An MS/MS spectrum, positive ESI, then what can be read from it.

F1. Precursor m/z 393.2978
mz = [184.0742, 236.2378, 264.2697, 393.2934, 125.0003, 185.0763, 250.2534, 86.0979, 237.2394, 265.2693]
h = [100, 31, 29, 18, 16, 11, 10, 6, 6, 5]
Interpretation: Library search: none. Formula: undetermined. It comes off at 543 s.

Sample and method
Instrument: maXis
Run type: blank
Method: no injection blank
Title: GFOP - Food - Plate15 grain
